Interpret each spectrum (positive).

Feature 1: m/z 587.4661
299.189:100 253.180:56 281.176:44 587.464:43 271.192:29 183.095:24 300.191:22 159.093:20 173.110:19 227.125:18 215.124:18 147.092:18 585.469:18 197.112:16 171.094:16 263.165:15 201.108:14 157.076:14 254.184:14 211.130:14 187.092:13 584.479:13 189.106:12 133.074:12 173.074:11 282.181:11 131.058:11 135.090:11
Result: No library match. Formula: undetermined. By mass alone: 157.076 C10H9N2+, 147.092 C9H11N2+. RT = 10.5 min

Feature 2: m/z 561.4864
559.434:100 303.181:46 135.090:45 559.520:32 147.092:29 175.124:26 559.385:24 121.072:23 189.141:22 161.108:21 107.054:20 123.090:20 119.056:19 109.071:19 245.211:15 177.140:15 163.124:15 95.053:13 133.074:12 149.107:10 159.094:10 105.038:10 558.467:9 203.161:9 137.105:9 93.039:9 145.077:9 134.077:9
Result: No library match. Formula: undetermined. By mass alone: 149.107 C9H13N2+, 147.092 C9H11N2+. RT = 10.5 min

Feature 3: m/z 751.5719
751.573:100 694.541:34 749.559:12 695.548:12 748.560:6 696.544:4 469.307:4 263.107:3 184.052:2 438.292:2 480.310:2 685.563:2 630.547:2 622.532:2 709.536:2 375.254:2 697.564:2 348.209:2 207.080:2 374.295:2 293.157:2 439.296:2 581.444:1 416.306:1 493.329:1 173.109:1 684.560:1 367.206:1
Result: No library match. Ranked ion formulas (unconfirmed): C41H81N2NaO6P+ (83% of fragment height). RT = 10.7 min

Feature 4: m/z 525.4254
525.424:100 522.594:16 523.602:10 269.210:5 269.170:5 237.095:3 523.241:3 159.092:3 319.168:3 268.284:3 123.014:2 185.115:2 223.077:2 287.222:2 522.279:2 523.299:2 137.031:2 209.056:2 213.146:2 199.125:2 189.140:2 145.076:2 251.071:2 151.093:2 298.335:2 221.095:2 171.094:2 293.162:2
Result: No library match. Formula: undetermined. By mass alone: 159.092 C10H11N2+, 145.076 C9H9N2+. Often a marker: 159.092 (tryptophan immonium); isomers are possible. RT = 10.9 min

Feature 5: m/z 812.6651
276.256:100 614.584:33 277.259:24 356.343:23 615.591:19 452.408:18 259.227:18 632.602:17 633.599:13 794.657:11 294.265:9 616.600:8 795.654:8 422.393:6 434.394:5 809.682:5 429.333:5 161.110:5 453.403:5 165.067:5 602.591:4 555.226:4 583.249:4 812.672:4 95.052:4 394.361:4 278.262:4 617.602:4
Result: Ion formula probably C47H90NO9+. RT = 11.2 min

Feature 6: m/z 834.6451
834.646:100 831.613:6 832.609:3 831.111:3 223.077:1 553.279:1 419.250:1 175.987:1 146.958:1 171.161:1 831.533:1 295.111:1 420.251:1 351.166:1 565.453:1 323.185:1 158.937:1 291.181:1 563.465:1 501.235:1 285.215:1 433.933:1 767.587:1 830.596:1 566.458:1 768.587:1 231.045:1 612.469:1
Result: Ion formula probably C47H89NNaO9+. This ion alone may not settle the call. RT = 11.3 min

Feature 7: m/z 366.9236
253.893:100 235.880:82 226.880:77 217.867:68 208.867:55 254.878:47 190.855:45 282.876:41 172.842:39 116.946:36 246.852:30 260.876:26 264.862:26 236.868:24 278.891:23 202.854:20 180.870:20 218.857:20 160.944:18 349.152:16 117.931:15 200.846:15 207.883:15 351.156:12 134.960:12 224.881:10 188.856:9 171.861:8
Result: Likely inorganic or metal-containing ion. RT = 12.5 min

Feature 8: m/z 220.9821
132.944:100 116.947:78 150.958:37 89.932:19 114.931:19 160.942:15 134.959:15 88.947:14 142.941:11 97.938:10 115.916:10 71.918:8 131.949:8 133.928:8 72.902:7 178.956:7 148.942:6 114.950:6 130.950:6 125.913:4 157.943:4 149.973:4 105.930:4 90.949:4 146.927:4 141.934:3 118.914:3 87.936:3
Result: Likely inorganic or metal-containing ion. RT = 12.5 min

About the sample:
Source: Lobophytum sp.
Mass spectrometer: maXis
Material: soft coral extract
Data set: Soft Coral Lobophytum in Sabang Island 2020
